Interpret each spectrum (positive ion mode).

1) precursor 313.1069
++++ [over 70%]: 295.0957. +++ [30 to 70%]: 165.0697 [C13H9+ loss of C5H8O5] / 194.0725 [C14H10O+•] / 265.0855 [C17H13O3+ loss of CH4O2] / 283.0965 [C17H15O4+ loss of CH2O]. ++ [10 to 30%]: 166.0780 [C13H10+•] / 193.0654 [C14H9O+ loss of C4H8O4] / 205.0650 [C15H9O+ loss of C3H8O4] / 221.0604 [C15H9O2+ loss of C3H8O3] / 222.0677 [C15H10O2+•] / 237.0908 [C16H13O2+ loss of C2H4O3]. + [up to 10%]: 53.9156 / 56.9655 / 57.0706 [C4H9+] / 62.0626 / 81.0703 [C6H9+] / 112.9434 / 119.0663 / 123.0449 [C7H7O2+ loss of C11H10O3] / 132.9863 / 135.0442 [C8H7O2+ loss of C10H10O3] / 152.0616 / 170.1552 / 177.0697 [C14H9+ loss of C4H8O5] / 178.0773 / 179.0863 [C14H11+ loss of C4H6O5] / 185.0605 [C12H9O2+ loss of C6H8O3] / 198.1497 / 210.0679 / 223.0755 [C15H11O2+ loss of C3H6O3] / 250.0630 / 251.0686 / 280.8325 / 295.0636 / 306.0858 / 313.1068 [precursor].
Identity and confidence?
C18H17O5+; most likely C18H16O5 as [M+H]+. No structure assigned. (p = 0.84). Collision energy 27.5.
Possible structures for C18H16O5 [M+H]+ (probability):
COc1cc(C)cc2c(CO)c(-c3ccc4c(c3)OCO4)oc12 (in silico) (13%)
COc1cc(C=C2C(=O)Oc3ccccc32)cc(CO)c1CO (6%)
COc1cc2c3c(c1O)-c1cc4c(cc1CC3OCC2)OCO4 (4%)
something else (77%)

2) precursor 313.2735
++++ [over 70%]: 57.0706 [C4H9+] / 313.2737 [precursor]. +++ [30 to 70%]: 67.0550 [C5H7+] / 71.0862 [C5H11+]. ++ [10 to 30%]: 55.0548 [C4H7+] / 57.0342 [C3H5O+] / 69.0704 [C5H9+] / 78.0884 / 81.0704 [C6H9+] / 83.0860 [C6H11+] / 85.1017 [C6H13+] / 95.0861 [C7H11+] / 102.8678 / 104.1077 / 109.1014 [C8H13+]. + [up to 10%]: 53.9236.
What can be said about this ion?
Likely the lipid MG 16:0 (C19H38O4, [M+H-H2O]+). (p = 0.82). Collision energy 27.5.

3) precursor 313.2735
++++ [over 70%]: 57.0707 [C4H9+] / 313.2737 [precursor]. +++ [30 to 70%]: 57.0343 [C3H5O+] / 71.0863 [C5H11+]. ++ [10 to 30%]: 55.0549 [C4H7+] / 67.0550 [C5H7+] / 69.0704 [C5H9+] / 81.0706 [C6H9+] / 85.1017 [C6H13+] / 86.9158 / 95.0861 [C7H11+] / 109.1016 [C8H13+] / 297.7950. + [up to 10%]: 59.0328.
Best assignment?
Likely the lipid MG 16:0 (C19H38O4, [M+H-H2O]+). (p = 0.82). Collision energy 27.5.

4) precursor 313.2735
++++ [over 70%]: 57.0707 [C4H9+] / 313.2730 [precursor]. +++ [30 to 70%]: 71.0862 [C5H11+] / 85.1017 [C6H13+] / 95.0860 [C7H11+]. ++ [10 to 30%]: 55.0551 [C4H7+] / 57.0342 [C3H5O+] / 67.0549 [C5H7+] / 69.0707 [C5H9+] / 81.0705 [C6H9+] / 83.0861 [C6H11+] / 109.1015 [C8H13+]. + [up to 10%]: 89.0598 / 89.8915 / 123.1172 [C9H15+ loss of C10H22O3] / 229.7453 / 295.0110.
Identity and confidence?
Likely the lipid MG 16:0 (C19H38O4, [M+H-H2O]+). (p = 0.83). Collision energy 27.5.

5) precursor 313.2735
++++ [over 70%]: 57.0707 [C4H9+] / 313.2735 [precursor]. +++ [30 to 70%]: 71.0862 [C5H11+]. ++ [10 to 30%]: 57.0343 [C3H5O+] / 67.0549 [C5H7+] / 69.0706 [C5H9+] / 81.0705 [C6H9+] / 83.0860 [C6H11+] / 85.1016 [C6H13+] / 95.0860 [C7H11+]. + [up to 10%]: 55.0524 / 55.0550 [C4H7+] / 58.8920 / 97.1015 [C7H13+] / 109.1015 [C8H13+] / 123.1167 [C9H15+ loss of C10H22O3] / 128.8446 / 274.8227 / 298.2733.
Annotation?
Likely the lipid MG 16:0 (C19H38O4, [M+H-H2O]+). (p = 0.83). Collision energy 27.5.

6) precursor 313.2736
++++ [over 70%]: 57.0707 [C4H9+] / 313.2732 [precursor]. +++ [30 to 70%]: 71.0862 [C5H11+]. ++ [10 to 30%]: 55.0550 [C4H7+] / 57.0343 [C3H5O+] / 67.0552 [C5H7+] / 69.0705 [C5H9+] / 81.0704 [C6H9+] / 83.0861 [C6H11+] / 85.1019 [C6H13+] / 95.0859 [C7H11+] / 109.1014 [C8H13+]. + [up to 10%]: 53.0242 / 57.9421 / 97.1018 [C7H13+] / 123.1167 [C9H15+ loss of C10H22O3] / 187.7815 / 257.2467.
What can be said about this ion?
Likely the lipid MG 16:0 (C19H38O4, [M+H-H2O]+). (p = 0.84). Collision energy 27.5.

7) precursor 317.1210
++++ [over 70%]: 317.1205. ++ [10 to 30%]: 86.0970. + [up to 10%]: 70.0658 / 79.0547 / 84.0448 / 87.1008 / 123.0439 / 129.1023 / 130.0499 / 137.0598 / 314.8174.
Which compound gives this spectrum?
Small ions: 130.0499 C5H8NO3+, 129.1023 C6H13N2O+, 123.0439 C7H7O2+, 86.0970 C5H12N+, 84.0448 C4H6NO+, 79.0547 C6H7+. Collision energy 27.5.

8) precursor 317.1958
++++ [over 70%]: 81.0705 [C6H9+] / 137.1326 [C10H17+ loss of C6H12O6]. +++ [30 to 70%]: 85.0289 [C4H5O2+] / 95.0859 [C7H11+]. ++ [10 to 30%]: 57.0706 [C4H9+] / 69.0706 [C5H9+] / 97.0288 [C5H5O2+] / 155.1429 [C10H19O+ loss of C6H10O5]. + [up to 10%]: 55.0184 / 55.0550 [C4H7+] / 56.9656 / 57.0342 [C3H5O+] / 61.0293 / 67.0549 [C5H7+] / 69.0341 [C4H5O+] / 81.0340 [C5H5O+] / 83.9317 / 91.0550 [C7H7+] / 93.0704 [C7H9+] / 109.0292 [C6H5O2+] / 109.1011 [C8H13+] / 111.1174 [C8H15+] / 112.8452 / 127.0389 [C6H7O3+ loss of C10H22O3] / 145.0496 [C6H9O4+ loss of C10H20O2] / 149.0599 / 151.0394 [C8H7O3+ loss of C8H22O3] / 186.0745 / 206.9783 / 281.1780 / 297.0128 / 317.1967 [precursor].
What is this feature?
C16H29O6+; most likely C16H28O6 as [M+H]+. No structure assigned. (p = 0.88). Collision energy 27.5.

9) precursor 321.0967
++++ [over 70%]: 153.0546 [C8H9O3+ loss of C8H8O4]. +++ [30 to 70%]: 139.0390 [C7H7O3+ (*c1cc(O)c(OC)c(O)c1)]. + [up to 10%]: 70.0661 / 95.0501 / 98.9759 / 107.0496 / 116.9860 / 123.0444 / 135.0444 / 138.0319 / 140.0027 / 149.0604 / 159.0451 / 163.0391 [C9H7O3+ loss of C7H10O4] / 177.0555 [C10H9O3+ loss of C6H8O4] / 183.0662 / 195.0663 / 237.0290 / 242.0335 / 260.0449 / 283.0621 / 302.0545.
Identity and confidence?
[M+H]+ of C16H16O7, probably 4'-Methyl-epigallocatechin, COc1c(O)cc(C2Oc3cc(O)cc(O)c3CC2O)cc1O. Likely class: Flavonoids. (p = 0.72). Collision energy 27.5.
Possible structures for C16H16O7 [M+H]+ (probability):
4'-Methyl-epigallocatechin, COc1c(O)cc(C2Oc3cc(O)cc(O)c3CC2O)cc1O (72%)
COc1cc(C2Oc3cc(O)cc(O)c3CC2O)cc(O)c1O (6%)
something else (22%)

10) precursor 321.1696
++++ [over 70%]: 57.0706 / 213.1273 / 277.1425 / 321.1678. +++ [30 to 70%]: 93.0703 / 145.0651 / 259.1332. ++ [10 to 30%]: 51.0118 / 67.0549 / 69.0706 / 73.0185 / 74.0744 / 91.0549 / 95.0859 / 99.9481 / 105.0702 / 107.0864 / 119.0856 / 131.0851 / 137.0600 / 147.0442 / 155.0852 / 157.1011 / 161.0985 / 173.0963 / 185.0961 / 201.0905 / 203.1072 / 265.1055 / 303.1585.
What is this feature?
Precursor loses H2O to 303.1585. Small ions: 157.1011 C12H13+, 137.0600 C8H9O2+, 131.0851 C10H11+, 119.0856 C9H11+, 105.0702 C8H9+, 95.0859 C7H11+, 93.0703 C7H9+. Collision energy 27.5.

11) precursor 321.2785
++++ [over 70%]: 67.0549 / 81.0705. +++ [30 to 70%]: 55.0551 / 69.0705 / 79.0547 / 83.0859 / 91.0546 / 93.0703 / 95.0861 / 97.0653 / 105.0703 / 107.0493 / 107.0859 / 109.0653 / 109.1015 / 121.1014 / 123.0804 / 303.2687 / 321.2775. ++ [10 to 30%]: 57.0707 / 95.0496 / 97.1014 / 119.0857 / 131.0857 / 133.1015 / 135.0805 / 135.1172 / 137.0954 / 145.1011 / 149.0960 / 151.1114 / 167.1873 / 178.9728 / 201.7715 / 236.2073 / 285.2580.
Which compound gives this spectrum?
Precursor loses H2O to 303.2687, 2 H2O to 285.2580. Small ions: 149.0960 C10H13O+, 135.1172 C10H15+, 135.0805 C9H11O+, 133.1015 C10H13+, 123.0804 C8H11O+, 121.1014 C9H13+, 119.0857 C9H11+, 109.1015 C8H13+, 109.0653 C7H9O+, 107.0859 C8H11+, 107.0493 C7H7O+, 105.0703 C8H9+, 97.1014 C7H13+, 97.0653 C6H9O+, 95.0861 C7H11+, 95.0496 C6H7O+, 93.0703 C7H9+, 91.0546 C7H7+, 83.0859 C6H11+, 79.0547 C6H7+. Collision energy 27.5.

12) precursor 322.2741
++++ [over 70%]: 62.0608 [C2H8NO+]. ++ [10 to 30%]: 67.0550 [C5H7+] / 81.0704 [C6H9+] / 93.0704 [C7H9+] / 95.0860 [C7H11+] / 322.2745 [precursor]. + [up to 10%]: 55.0550 / 56.9655 / 57.0706 / 69.0706 [C5H9+] / 79.0549 [C6H7+] / 91.0547 [C7H7+] / 95.0496 / 98.9758 / 105.0701 / 107.0858 [C8H11+] / 109.1016 / 116.9860 / 119.0857 / 121.1017 [C9H13+] / 131.0857 / 134.9966 / 135.1169 [C10H15+ loss of C10H21NO2] / 140.0020 / 145.1021 / 149.1333 / 158.0126 / 159.1171 / 181.0280 / 243.2115 / 261.2209 / 282.0150 / 300.0258.
What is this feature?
Tentatively the lipid NAE 18:3 (C20H35NO2, [M+H]+). (p = 0.95). Collision energy 27.5.

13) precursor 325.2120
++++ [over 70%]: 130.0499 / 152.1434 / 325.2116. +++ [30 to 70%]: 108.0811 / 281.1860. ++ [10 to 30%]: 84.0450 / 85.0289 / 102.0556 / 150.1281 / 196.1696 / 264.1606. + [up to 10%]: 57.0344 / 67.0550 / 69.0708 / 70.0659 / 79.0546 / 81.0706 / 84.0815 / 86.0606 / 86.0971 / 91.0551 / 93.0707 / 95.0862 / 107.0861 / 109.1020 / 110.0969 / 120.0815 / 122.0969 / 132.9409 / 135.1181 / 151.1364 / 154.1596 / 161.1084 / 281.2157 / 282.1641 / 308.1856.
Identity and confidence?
Precursor loses C5H7NO3 to 196.1696. Small ions: 154.1596 C10H20N+, 152.1434 C10H18N+, 150.1281 C10H16N+, 130.0499 C5H8NO3+, 108.0811 C7H10N+, 102.0556 C4H8NO2+, 86.0971 C5H12N+, 86.0606 C4H8NO+, 85.0289 C4H5O2+, 84.0450 C4H6NO+. Collision energy 27.5.

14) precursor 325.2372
++++ [over 70%]: 67.0550 [C5H7+] / 81.0704 [C6H9+] / 93.0704 [C7H9+]. +++ [30 to 70%]: 79.0549 [C6H7+] / 95.0860 [C7H11+] / 107.0859 [C8H11+] / 109.1014 [C8H13+] / 121.1015 [C9H13+] / 131.0853 [C10H11+ loss of C9H22O4] / 135.1169 [C10H15+ loss of C9H18O4] / 159.1172 [C12H15+ loss of C7H18O4] / 215.1796 [C16H23+ loss of C3H10O4] / 233.1899 [C16H25O+ loss of C3H8O3]. ++ [10 to 30%]: 55.0550 [C4H7+] / 69.0705 [C5H9+] / 91.0546 [C7H7+] / 105.0703 [C8H9+] / 117.0705 [C9H9+] / 119.0859 [C9H11+] / 123.1168 [C9H15+] / 133.1014 [C10H13+ loss of C9H20O4] / 145.1014 [C11H13+ loss of C8H20O4] / 147.1167 [C11H15+ loss of C8H18O4] / 149.1328 [C11H17+ loss of C8H16O4] / 173.1331 [C13H17+ loss of C6H16O4] / 325.2390 [precursor]. + [up to 10%]: 57.0706 [C4H9+] / 83.0861 [C6H11+] / 95.0498 [C6H7O+] / 95.0803 / 99.0808 [C6H11O+] / 113.0966 [C7H13O+] / 149.0968 [C10H13O+ loss of C9H20O3] / 161.1317 / 187.1462 / 251.2003 [C16H27O2+ loss of C3H6O2].
Best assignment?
Likely the lipid MG 16:3 (C19H32O4, [M+H]+). (p = 0.84). Collision energy 27.5.

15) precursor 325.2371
++++ [over 70%]: 67.0550 [C5H7+] / 81.0705 [C6H9+]. +++ [30 to 70%]: 79.0548 [C6H7+] / 93.0704 [C7H9+] / 95.0859 [C7H11+] / 107.0859 [C8H11+] / 109.1015 [C8H13+] / 121.1012 [C9H13+] / 135.1169 [C10H15+ loss of C9H18O4] / 215.1797 [C16H23+ loss of C3H10O4] / 233.1900 [C16H25O+ loss of C3H8O3]. ++ [10 to 30%]: 55.0550 [C4H7+] / 69.0704 [C5H9+] / 91.0547 [C7H7+] / 105.0704 [C8H9+] / 117.0703 [C9H9+] / 119.0856 [C9H11+] / 123.1169 [C9H15+] / 131.0857 [C10H11+ loss of C9H22O4] / 133.1011 [C10H13+ loss of C9H20O4] / 145.1011 [C11H13+ loss of C8H20O4] / 147.1167 [C11H15+ loss of C8H18O4] / 149.1328 [C11H17+ loss of C8H16O4] / 159.1167 [C12H15+ loss of C7H18O4] / 325.2356 [precursor]. + [up to 10%]: 57.9310 / 69.8774 / 83.0861 [C6H11+] / 97.0657 [C6H9O+] / 178.8522 / 181.2237 / 256.1098 / 296.2612.
Annotation?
Likely the lipid MG 16:3 (C19H32O4, [M+H]+). (p = 0.84). Collision energy 27.5.

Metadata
Organism listed for the study: Ginkgo biloba
Instrument: Q Exactive
Project: Reference metabolome of Ginkgo biloba, several tissues, redundant spectra removed
